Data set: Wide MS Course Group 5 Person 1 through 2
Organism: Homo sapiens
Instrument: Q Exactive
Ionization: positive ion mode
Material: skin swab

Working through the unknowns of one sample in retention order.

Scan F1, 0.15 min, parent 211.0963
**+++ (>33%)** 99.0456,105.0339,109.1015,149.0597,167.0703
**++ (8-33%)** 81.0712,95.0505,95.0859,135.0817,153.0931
The ion is C11H15O4+. This scan alone may not settle the call.

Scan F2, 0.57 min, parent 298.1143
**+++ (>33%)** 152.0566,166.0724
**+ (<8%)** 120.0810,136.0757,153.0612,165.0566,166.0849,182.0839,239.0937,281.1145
Tentative composition C11H16N5O5+. (p = 0.65).
Fragment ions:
- 166.0724 = C6H8N5O+
- 152.0566 = C5H6N5O+
- 136.0757 = C8H10NO+
- 120.0810 = C8H10N+

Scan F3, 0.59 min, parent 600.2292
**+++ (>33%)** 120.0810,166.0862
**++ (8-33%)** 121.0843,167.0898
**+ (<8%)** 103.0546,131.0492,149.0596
Small ions: 120.0810 C8H10N+. Often a marker: 120.0810 (phenylalanine immonium); isomers are possible. Formula: undetermined. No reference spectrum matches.

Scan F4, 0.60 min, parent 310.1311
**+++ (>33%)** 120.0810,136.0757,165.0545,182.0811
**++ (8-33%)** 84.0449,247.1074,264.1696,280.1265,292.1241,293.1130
Ranked ion formulas (unconfirmed): C15H21ClN3O2+ 0.67; C12H24NO6S+ 0.23; C14H21N3O3P+ 0.10. Top candidate: [M+H]+ of C15H20ClN3O2. If C15H21ClN3O2+: main product ions: 136.0757 C8H10NO+, 120.0810 C8H10N+, 84.0449 C4H6NO+. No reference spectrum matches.

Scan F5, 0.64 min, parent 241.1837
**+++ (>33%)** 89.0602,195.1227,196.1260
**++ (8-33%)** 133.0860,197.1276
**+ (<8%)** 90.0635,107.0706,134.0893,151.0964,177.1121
Tentatively 3,6,9,12-Tetraoxatetradecan-1-ol, CCOCCOCCOCCOCCO (C10H22O5, [M+NH4]+). The selected precursor is its M+1 isotope peak. (p = 0.51)

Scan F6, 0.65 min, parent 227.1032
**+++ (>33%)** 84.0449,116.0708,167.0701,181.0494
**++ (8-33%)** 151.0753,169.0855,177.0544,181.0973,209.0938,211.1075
C10H15N2O4+; most likely C10H14N2O4 as [M+H]+. No structure assigned. Likely class: Carboxylic acids and derivatives. (p = 0.76).
Fragment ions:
- 181.0973 = C9H13N2O2+ loss of CH2O2
- 181.0494 = C9H9O4+ loss of CH6N2
- 169.0855 = C9H13O3+ loss of CH2N2O
- 167.0701 = C9H11O3+ loss of CH4N2O
- 151.0753 = C9H11O2+ loss of CH4N2O2
- 116.0708 = C5H10NO2+
- 84.0449 = C4H6NO+

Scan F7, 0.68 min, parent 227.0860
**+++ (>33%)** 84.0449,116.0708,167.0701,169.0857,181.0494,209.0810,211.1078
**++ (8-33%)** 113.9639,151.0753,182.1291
Small ions: 116.0708 C5H10NO2+, 84.0449 C4H6NO+. Often a marker: 84.0449 (glutamate or glutamine fragment); isomers are possible. Formula: undetermined. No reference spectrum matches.

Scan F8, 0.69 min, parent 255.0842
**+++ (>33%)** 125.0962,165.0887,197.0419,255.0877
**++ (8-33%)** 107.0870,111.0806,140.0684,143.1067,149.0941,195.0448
Small ions: 143.1067 C8H15O2+, 125.0962 C8H13O+, 111.0806 C7H11O+. Formula: undetermined. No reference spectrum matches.

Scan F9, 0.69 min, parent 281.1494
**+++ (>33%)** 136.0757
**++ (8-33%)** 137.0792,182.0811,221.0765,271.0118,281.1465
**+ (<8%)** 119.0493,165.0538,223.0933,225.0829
C14H21N2O4+; most likely C14H20N2O4 as [M+H]+. No structure assigned. (p = 0.94).
Fragment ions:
- 281.1465 = C14H21N2O4+ precursor
- 182.0811 = C9H12NO3+ loss of C5H9NO
- 165.0538 = C9H9O3+
- 136.0757 = C8H10NO+
- 119.0493 = C8H7O+
Possible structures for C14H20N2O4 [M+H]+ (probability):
- Val-Tyr, CC(C)C(N)C(=O)NC(Cc1ccc(O)cc1)C(=O)O: 13%
- 2-(5-aminopentanoylamino)-3-(4-hydroxyphenyl)propanoic acid, NCCCCC(=O)NC(Cc1ccc(O)cc1)C(=O)O: 9%
- Tyrosyl-Valine, CC(C)C(NC(=O)C(N)Cc1ccc(O)cc1)C(=O)O: 6%
- something else: 72%

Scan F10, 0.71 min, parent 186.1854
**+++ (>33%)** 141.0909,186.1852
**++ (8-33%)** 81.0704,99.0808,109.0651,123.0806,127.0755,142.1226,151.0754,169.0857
Small ions: 142.1226 C8H16NO+, 99.0808 C6H11O+. Formula: undetermined. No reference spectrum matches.

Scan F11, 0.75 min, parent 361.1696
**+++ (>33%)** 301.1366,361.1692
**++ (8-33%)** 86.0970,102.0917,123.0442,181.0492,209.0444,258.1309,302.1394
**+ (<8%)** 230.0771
Small ions: 123.0442 C7H7O2+, 102.0917 C5H12NO+, 86.0970 C5H12N+. Often a marker: 86.0970 (leucine or isoleucine immonium); isomers are possible. Formula: undetermined. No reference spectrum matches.

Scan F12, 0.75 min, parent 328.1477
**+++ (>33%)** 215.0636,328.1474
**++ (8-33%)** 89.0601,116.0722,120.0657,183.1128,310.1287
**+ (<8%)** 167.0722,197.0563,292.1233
Tentative composition C12H23N3NaO6+. (p = 0.51).
Fragment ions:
- 328.1474 = C12H23N3NaO6+ precursor
- 215.0636 = C6H12N2NaO5+
- 183.1128 = C9H15N2O2+
- 167.0722 = C12H9N+•
- 120.0657 = C4H10NO3+
- 89.0601 = C4H9O2+

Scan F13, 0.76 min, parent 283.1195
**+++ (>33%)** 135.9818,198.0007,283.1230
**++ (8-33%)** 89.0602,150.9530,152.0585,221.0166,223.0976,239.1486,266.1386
Neutral losses: C2H4O2 to 223.0976. Small ions: 89.0602 C4H9O2+. Formula: undetermined. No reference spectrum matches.

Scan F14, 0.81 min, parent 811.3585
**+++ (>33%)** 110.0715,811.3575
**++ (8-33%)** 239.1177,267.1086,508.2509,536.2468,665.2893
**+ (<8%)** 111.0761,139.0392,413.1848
Small ions: 139.0392 C7H7O3+, 110.0715 C5H8N3+. Often a marker: 110.0715 (histidine immonium); isomers are possible. Formula: undetermined. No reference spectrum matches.

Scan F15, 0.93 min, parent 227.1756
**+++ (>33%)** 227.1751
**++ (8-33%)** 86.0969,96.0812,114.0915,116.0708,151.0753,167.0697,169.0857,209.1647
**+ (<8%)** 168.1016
The ion is C12H23N2O2+. This scan alone may not settle the call. (p = 0.90).
Fragment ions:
- 227.1751 = C12H23N2O2+ precursor
- 209.1647 = C12H21N2O+ loss of H2O
- 168.1016 = C9H14NO2+ loss of C3H9N
- 116.0708 = C5H10NO2+
- 114.0915 = C6H12NO+
- 96.0812 = C6H10N+
- 86.0969 = C5H12N+

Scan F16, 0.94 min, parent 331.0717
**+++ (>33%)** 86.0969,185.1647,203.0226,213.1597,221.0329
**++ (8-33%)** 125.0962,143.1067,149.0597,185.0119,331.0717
Small ions: 125.0962 C8H13O+, 86.0969 C5H12N+. Often a marker: 86.0969 (leucine or isoleucine immonium); isomers are possible. Formula: undetermined. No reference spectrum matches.

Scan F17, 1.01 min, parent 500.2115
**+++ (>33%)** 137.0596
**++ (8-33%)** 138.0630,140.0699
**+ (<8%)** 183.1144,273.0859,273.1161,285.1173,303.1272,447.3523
[M+NH4]+ of C23H30O11; a weak lead is COc1cc(C(CO)C(O)c2ccc(OC3OC(CO)C(O)C(O)C3O)c(OC)c2)ccc1O or something close to it. (p = 0.51).
Fragment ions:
- 137.0596 = C8H9O2+
Possible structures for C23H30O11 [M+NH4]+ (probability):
- Hovetrichoside A, COc1cc(C(CO)C(OC2OC(CO)C(O)C(O)C2O)c2ccc(O)c(OC)c2)ccc1O: 12%
- COc1cc(C(CO)C(O)c2ccc(OC3OC(CO)C(O)C(O)C3O)c(OC)c2)ccc1O: 11%
- something else: 77%

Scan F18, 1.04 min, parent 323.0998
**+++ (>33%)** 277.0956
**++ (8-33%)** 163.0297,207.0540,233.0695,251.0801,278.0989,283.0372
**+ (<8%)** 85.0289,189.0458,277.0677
Likely metal adduct ion. (p = 0.51)

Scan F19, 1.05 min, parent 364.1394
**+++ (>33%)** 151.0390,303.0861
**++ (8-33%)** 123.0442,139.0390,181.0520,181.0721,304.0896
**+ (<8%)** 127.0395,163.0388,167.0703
Tentative composition C18H22NO7+. (p = 0.53).
Fragment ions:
- 303.0861 = C16H15O6+ loss of C2H7NO
- 181.0520 = C12H7NO+•
- 167.0703 = C9H11O3+
- 163.0388 = C9H7O3+
- 151.0390 = C8H7O3+
- 139.0390 = C7H7O3+
- 127.0395 = C6H7O3+
- 123.0442 = C7H7O2+

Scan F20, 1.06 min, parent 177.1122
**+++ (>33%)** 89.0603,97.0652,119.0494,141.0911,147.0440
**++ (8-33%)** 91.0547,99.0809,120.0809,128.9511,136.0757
Neutral losses: 2 H2O to 141.0911. Small ions: 120.0809 C8H10N+, 99.0809 C6H11O+, 89.0603 C4H9O2+. Often a marker: 120.0809 (phenylalanine immonium), 89.0603 (polyethylene glycol unit); isomers are possible. Formula: undetermined. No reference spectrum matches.

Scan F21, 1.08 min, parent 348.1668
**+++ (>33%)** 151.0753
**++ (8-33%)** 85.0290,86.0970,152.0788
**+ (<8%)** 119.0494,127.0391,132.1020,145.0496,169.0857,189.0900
Tentative composition C15H26NO8+. This scan alone may not settle the call. (p = 0.73).
Fragment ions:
- 169.0857 = C9H13O3+
- 151.0753 = C9H11O2+
- 145.0496 = C6H9O4+
- 119.0494 = C8H7O+
- 85.0290 = C4H5O2+

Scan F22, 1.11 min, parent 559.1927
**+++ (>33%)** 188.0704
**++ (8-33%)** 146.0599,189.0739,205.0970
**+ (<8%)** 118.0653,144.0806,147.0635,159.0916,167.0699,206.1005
Formula: undetermined. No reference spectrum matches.

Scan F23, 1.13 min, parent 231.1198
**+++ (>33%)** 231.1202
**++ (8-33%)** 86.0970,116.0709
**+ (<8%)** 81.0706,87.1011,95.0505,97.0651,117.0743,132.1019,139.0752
Small ions: 81.0706 C6H9+. Formula: undetermined. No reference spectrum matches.

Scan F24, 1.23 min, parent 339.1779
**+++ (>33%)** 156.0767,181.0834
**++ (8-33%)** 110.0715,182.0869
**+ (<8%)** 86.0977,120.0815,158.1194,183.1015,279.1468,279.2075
Small ions: 156.0767 C6H10N3O2+, 110.0715 C5H8N3+. Often a marker: 110.0715 (histidine immonium); isomers are possible. Formula: undetermined. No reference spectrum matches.

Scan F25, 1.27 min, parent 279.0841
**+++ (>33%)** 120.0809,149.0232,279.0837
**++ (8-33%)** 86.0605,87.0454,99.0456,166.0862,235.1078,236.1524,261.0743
Neutral losses: H2O to 261.0743. Small ions: 120.0809 C8H10N+, 86.0605 C4H8NO+. Often a marker: 120.0809 (phenylalanine immonium); isomers are possible. Formula: undetermined. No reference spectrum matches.

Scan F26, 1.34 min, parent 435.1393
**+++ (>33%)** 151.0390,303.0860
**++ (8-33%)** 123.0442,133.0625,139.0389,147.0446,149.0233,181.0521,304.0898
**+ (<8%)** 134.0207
Small ions: 139.0389 C7H7O3+, 123.0442 C7H7O2+. Formula: undetermined. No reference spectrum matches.

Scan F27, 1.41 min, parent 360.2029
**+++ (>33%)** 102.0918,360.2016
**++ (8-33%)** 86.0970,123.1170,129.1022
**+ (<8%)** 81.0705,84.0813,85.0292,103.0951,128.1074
C17H30NO7+; most likely C17H29NO7 as [M+H]+. No structure assigned. (p = 0.89).
Fragment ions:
- 360.2016 = C17H30NO7+ precursor
- 123.1170 = C9H15+
- 102.0918 = C5H12NO+
- 86.0970 = C5H12N+
- 84.0813 = C5H10N+
- 81.0705 = C6H9+
Possible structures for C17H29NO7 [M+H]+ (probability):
- CC1(C)CC(OC(=O)CC(CC(=O)O)C(=O)O)CC(C)(C)N1CCO (in silico): 13%
- something else: 87%

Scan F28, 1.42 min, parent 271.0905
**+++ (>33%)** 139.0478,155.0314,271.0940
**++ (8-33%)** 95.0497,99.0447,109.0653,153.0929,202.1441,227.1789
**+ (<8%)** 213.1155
Neutral losses: C5H8O4 to 139.0478. Small ions: 99.0447 C5H7O2+. Formula: undetermined. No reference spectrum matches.

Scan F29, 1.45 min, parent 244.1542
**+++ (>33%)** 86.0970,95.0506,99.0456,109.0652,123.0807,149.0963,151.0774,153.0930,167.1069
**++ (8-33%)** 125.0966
The ion is C12H22NO4+.

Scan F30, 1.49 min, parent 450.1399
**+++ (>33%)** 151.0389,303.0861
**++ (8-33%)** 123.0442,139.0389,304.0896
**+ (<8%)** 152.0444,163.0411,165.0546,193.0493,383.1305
Tentative composition C21H24NO10+. (p = 0.52).
Fragment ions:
- 303.0861 = C16H15O6+
- 193.0493 = C10H9O4+
- 165.0546 = C9H9O3+
- 151.0389 = C8H7O3+
- 139.0389 = C7H7O3+
- 123.0442 = C7H7O2+

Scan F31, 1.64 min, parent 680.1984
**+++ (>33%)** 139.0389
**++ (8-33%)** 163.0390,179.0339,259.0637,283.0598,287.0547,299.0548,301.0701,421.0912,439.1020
Small ions: 139.0389 C7H7O3+. Ranked ion formulas (unconfirmed): C34H34NO14+ 0.19. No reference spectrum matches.

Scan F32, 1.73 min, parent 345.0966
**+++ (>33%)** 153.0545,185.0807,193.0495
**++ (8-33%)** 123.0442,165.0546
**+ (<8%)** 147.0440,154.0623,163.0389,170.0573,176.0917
C18H17O7+; most likely C18H16O7 as [M+H]+. No structure assigned. (p = 0.80).
Fragment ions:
- 193.0495 = C10H9O4+
- 165.0546 = C9H9O3+
- 163.0389 = C9H7O3+
- 153.0545 = C8H9O3+
- 147.0440 = C9H7O2+
- 123.0442 = C7H7O2+

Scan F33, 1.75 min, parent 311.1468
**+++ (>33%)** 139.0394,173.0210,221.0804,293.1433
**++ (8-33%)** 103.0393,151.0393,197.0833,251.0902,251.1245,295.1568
Small ions: 103.0393 C4H7O3+. Formula: undetermined. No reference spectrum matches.

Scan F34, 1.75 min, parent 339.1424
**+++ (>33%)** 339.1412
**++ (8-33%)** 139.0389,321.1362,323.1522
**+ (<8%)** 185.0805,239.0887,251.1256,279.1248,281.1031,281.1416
Small ions: 139.0389 C7H7O3+. Formula: undetermined. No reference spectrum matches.
